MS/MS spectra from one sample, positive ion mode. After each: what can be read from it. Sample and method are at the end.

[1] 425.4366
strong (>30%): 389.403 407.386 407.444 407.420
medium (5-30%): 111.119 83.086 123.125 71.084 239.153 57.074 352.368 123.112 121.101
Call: Low-mass fragments fit 121.101 C9H13+, 83.086 C6H11+. No confident formula. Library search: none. RT = 5.1 min

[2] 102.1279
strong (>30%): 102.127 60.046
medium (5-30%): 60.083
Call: Best ion formula, uncertain: C6H16N+. RT = 3.0 min

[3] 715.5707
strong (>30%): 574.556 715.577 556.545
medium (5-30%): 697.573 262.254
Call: Formula candidates: C40H80N2O6P+ 0.13. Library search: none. RT = 6.9 min

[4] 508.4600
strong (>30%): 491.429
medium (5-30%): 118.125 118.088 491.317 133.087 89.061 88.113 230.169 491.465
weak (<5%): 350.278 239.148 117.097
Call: Losses from the precursor: NH3 to 491.429. Low-mass fragments fit 88.113 C5H14N+. No confident formula. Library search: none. RT = 4.6 min

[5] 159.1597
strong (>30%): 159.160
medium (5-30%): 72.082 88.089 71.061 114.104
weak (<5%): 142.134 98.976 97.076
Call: C7H19N4+; most likely C7H18N4 as [M+H]+. No structure assigned. RT = 1.2 min

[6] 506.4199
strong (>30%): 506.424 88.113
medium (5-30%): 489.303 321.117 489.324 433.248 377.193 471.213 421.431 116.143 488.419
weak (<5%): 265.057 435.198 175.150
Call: Low-mass fragments fit 116.143 C7H18N+, 88.113 C5H14N+. No confident formula. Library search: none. RT = 4.1 min

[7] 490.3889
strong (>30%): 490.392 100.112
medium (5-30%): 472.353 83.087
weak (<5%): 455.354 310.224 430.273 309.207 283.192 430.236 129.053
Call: Low-mass fragments fit 100.112 C6H14N+. Formula candidates: C30H52NO4+ 0.47. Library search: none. RT = 2.6 min

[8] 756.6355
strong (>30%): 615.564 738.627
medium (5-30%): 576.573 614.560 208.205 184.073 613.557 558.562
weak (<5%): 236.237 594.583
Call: Ion formula C44H86NO8+; adduct and structure open. Likely class: Sphingolipids. RT = 7.5 min.
Peaks: 208.205: C14H26N+ | 236.237: C16H30N+ | 558.562: C38H72NO+ | 576.573: C38H74NO2+ | 613.557: C41H73O3+ | 614.560: C41H74O3+• | 738.627: C44H84NO7+ (H2O lost)

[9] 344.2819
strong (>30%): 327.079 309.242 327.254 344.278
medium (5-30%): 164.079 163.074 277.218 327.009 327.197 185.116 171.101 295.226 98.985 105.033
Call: C19H38NO4+; most likely C19H34O4 as [M+NH4]+. No structure assigned. RT = 0.9 min.
Peaks: 105.033: C7H5O+ | 163.074: C10H11O2+ | 171.101: C9H15O3+ | 185.116: C10H17O3+ | 277.218: C18H29O2+ (CH9NO2 lost) | 295.226: C18H31O3+ (CH7NO lost) | 309.242: C19H33O3+ (H2O + NH3 lost) | 327.254: C19H35O4+ (NH3 lost) | 344.278: C19H38NO4+ precursor

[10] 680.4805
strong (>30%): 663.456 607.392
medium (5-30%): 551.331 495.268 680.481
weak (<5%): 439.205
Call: Likely Tris(2,4-di-tert-butylphenyl)phosphate, CC(C)(C)c1ccc(OP(=O)(Oc2ccc(C(C)(C)C)cc2C(C)(C)C)Oc2ccc(C(C)(C)C)cc2C(C)(C)C)c(C(C)(C)C)c1 (C42H63O4P, [M+NH4]+). Likely class: Organic phosphoric acids and derivatives. RT = 8.0 min.
Peaks: 439.205: C26H32O4P+ | 495.268: C30H40O4P+ | 551.331: C34H48O4P+ | 607.392: C38H56O4P+ (C4H11N lost) | 663.456: C42H64O4P+ (NH3 lost) | 680.481: C42H67NO4P+ precursor
Chance of each structure for C42H63O4P [M+NH4]+: Tris(2,4-di-tert-butylphenyl)phosphate, CC(C)(C)c1ccc(OP(=O)(Oc2ccc(C(C)(C)C)cc2C(C)(C)C)Oc2ccc(C(C)(C)C)cc2C(C)(C)C)c(C(C)(C)C)c1: 0.73 | tris(3,5-ditert-butylphenyl) phosphate, CC(C)(C)c1cc(OP(=O)(Oc2cc(C(C)(C)C)cc(C(C)(C)C)c2)Oc2cc(C(C)(C)C)cc(C(C)(C)C)c2)cc(C(C)(C)C)c1: 0.04 | other: 0.23

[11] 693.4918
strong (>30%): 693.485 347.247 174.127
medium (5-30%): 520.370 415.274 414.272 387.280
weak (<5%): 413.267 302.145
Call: Best ion formula, uncertain: C48H61N4+. RT = 3.7 min.
Peaks: 174.127: C12H16N+ | 347.247: C24H31N2+ | 387.280: C27H35N2+ | 413.267: C27H33N4+ | 520.370: C36H46N3+ | 693.485: C48H61N4+ precursor

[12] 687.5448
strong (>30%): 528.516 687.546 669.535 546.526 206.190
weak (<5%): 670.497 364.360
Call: Probably PE-Cer 36:2;O2, C38H75N2O6P, as [M+H]+. RT = 6.6 min.
Peaks: 206.190: C14H24N+ | 528.516: C36H66NO+ | 546.526: C36H68NO2+ | 669.535: C38H74N2O5P+ (H2O lost) | 687.546: C38H76N2O6P+ precursor

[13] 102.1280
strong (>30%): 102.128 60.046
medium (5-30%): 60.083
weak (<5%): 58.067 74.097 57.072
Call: Best ion formula, uncertain: C6H16N+. RT = 8.5 min

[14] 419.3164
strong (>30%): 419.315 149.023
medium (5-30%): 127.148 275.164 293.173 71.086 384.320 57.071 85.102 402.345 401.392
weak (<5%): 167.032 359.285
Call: [M+H]+ of C26H42O4; probably Diisononyl phthalate, CC(C)CCCCCCOC(=O)c1ccccc1C(=O)OCCCCCCC(C)C or a near isomer. Likely class: Benzene and substituted derivatives. RT = 4.2 min.
Peaks: 57.071: C4H9+ | 71.086: C5H11+ | 85.102: C6H13+ | 127.148: C9H19+ | 149.023: C8H5O3+ | 275.164: C17H23O3+ | 293.173: C17H25O4+ | 419.315: C26H43O4+ precursor
Chance of each structure for C26H42O4 [M+H]+: Diisononyl phthalate, CC(C)CCCCCCOC(=O)c1ccccc1C(=O)OCCCCCCC(C)C: 0.75 | Bis(3,5,5-trimethylhexyl) phthalate, CC(CCOC(=O)c1ccccc1C(=O)OCCC(C)CC(C)(C)C)CC(C)(C)C: 0.08 | other: 0.17

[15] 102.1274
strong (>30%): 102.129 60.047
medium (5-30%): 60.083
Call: Best ion formula, uncertain: C6H16N+. RT = 2.6 min

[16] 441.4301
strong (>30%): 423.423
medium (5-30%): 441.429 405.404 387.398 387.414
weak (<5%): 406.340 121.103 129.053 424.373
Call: Best ion formula, uncertain: C28H57O3+. A better scan would help confirm this. RT = 5.2 min

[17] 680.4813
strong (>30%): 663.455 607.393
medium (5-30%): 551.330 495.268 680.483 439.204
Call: Likely Tris(2,4-di-tert-butylphenyl)phosphate, CC(C)(C)c1ccc(OP(=O)(Oc2ccc(C(C)(C)C)cc2C(C)(C)C)Oc2ccc(C(C)(C)C)cc2C(C)(C)C)c(C(C)(C)C)c1 (C42H63O4P, [M+NH4]+). Likely class: Organic phosphoric acids and derivatives. RT = 7.7 min.
Peaks: 439.204: C26H32O4P+ | 495.268: C30H40O4P+ | 551.330: C34H48O4P+ | 607.393: C38H56O4P+ (C4H11N lost) | 663.455: C42H64O4P+ (NH3 lost) | 680.483: C42H67NO4P+ precursor
Chance of each structure for C42H63O4P [M+NH4]+: Tris(2,4-di-tert-butylphenyl)phosphate, CC(C)(C)c1ccc(OP(=O)(Oc2ccc(C(C)(C)C)cc2C(C)(C)C)Oc2ccc(C(C)(C)C)cc2C(C)(C)C)c(C(C)(C)C)c1: 0.73 | tris(3,5-ditert-butylphenyl) phosphate, CC(C)(C)c1cc(OP(=O)(Oc2cc(C(C)(C)C)cc(C(C)(C)C)c2)Oc2cc(C(C)(C)C)cc(C(C)(C)C)c2)cc(C(C)(C)C)c1: 0.04 | other: 0.23

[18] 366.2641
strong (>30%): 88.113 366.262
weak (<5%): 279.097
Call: Best ion formula, uncertain: C21H36NO4+. RT = 0.9 min.
Peaks: 88.113: C5H14N+ | 366.262: C21H36NO4+ precursor
Chance of each structure for C21H35NO4 [M+H]+: CCCCCCCCCCCCNC(Cc1ccc(O)c(O)c1)C(=O)O: 0.05 | other: 0.95

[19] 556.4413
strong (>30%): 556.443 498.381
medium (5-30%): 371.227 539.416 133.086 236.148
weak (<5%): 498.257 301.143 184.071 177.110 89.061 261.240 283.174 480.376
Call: C28H62NO9+; most likely C28H58O9 as [M+NH4]+. No structure assigned. RT = 1.5 min

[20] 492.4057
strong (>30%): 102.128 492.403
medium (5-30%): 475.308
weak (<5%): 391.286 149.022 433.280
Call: Best ion formula, uncertain: C30H54NO4+. This spectrum alone may not be enough to confirm it. RT = 3.7 min.
Peaks: 391.286: C24H39O4+ | 492.403: C30H54NO4+ precursor

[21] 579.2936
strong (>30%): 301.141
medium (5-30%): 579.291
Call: Best ion formula, uncertain: C32H44NaO8+. A better scan would help confirm this. RT = 8.3 min

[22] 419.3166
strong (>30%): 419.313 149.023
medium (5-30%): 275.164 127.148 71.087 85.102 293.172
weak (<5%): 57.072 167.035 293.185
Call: [M+H]+ of C26H42O4; probably Diisononyl phthalate, CC(C)CCCCCCOC(=O)c1ccccc1C(=O)OCCCCCCC(C)C or a near isomer. Likely class: Benzene and substituted derivatives. RT = 4.7 min.
Peaks: 127.148: C9H19+ | 149.023: C8H5O3+ | 167.035: C8H7O4+ | 275.164: C17H23O3+ | 419.313: C26H43O4+ precursor
Chance of each structure for C26H42O4 [M+H]+: Diisononyl phthalate, CC(C)CCCCCCOC(=O)c1ccccc1C(=O)OCCCCCCC(C)C: 0.76 | Bis(3,5,5-trimethylhexyl) phthalate, CC(CCOC(=O)c1ccccc1C(=O)OCCC(C)CC(C)(C)C)CC(C)(C)C: 0.08 | other: 0.16

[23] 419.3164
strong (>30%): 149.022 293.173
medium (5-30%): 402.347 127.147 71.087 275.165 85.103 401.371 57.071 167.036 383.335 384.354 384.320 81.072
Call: Low-mass fragments fit 127.147 C9H19+, 57.071 C4H9+. Formula candidates: C26H43O4+ 0.45. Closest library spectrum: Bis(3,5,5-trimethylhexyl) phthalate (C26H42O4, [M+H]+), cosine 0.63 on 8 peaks; too weak to name it. RT = 3.8 min

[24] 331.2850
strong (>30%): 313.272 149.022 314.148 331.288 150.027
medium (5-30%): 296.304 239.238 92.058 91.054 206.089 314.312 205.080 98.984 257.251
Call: Probably MG 16:0, C19H38O4, as [M+H]+. RT = 2.7 min

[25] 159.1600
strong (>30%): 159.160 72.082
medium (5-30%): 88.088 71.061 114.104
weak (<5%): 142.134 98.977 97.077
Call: C7H19N4+; most likely C7H18N4 as [M+H]+. No structure assigned. Likely class: Organonitrogen compounds. RT = 1.0 min.
Peaks: 71.061: C3H7N2+ (C4H12N2 lost) | 88.088: C3H10N3+ (C4H9N lost) | 114.104: C5H12N3+ (C2H7N lost) | 142.134: C7H16N3+ (NH3 lost) | 159.160: C7H19N4+ precursor
Chance of each structure for C7H18N4 [M+H]+: CN(C)C(=N)NCCCCN (in silico): 0.20 | CCNC(=N)NCCCCN: 0.07 | other: 0.73

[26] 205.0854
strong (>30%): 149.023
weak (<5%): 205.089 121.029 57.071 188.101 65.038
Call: [M+H-H2O]+ of C12H14O4; probably Monobutyl phthalate, CCCCOC(=O)c1ccccc1C(=O)O or a near isomer. RT = 1.1 min.
Peaks: 121.029: C7H5O2+ (C5H8O lost) | 149.023: C8H5O3+ (C4H8 lost)
Chance of each structure for C12H14O4 [M+H-H2O]+: Monobutyl phthalate, CCCCOC(=O)c1ccccc1C(=O)O: 0.41 | other: 0.59

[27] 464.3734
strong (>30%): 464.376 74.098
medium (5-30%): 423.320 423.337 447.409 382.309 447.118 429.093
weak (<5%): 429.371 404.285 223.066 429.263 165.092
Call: Best ion formula, uncertain: C28H50NO4+. A better scan would help confirm this. RT = 3.7 min

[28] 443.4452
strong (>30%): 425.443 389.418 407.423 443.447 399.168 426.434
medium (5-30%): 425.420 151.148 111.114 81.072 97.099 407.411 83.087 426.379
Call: Losses from the precursor: 2 H2O to 407.423. Low-mass fragments fit 151.148 C11H19+. No confident formula. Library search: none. RT = 4.8 min

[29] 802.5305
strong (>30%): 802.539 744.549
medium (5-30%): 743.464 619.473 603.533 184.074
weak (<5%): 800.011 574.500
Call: Best ion formula, uncertain: C44H78NNaO8P+. A better scan would help confirm this. RT = 6.0 min

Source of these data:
Organism or sample type: Aedes albopictus
Method: QTOF positive mode
Treatment: long day photoperiod (16h light:8h dark), non-diapause
Time: 11 days post-oviposition
Material: eggs
Data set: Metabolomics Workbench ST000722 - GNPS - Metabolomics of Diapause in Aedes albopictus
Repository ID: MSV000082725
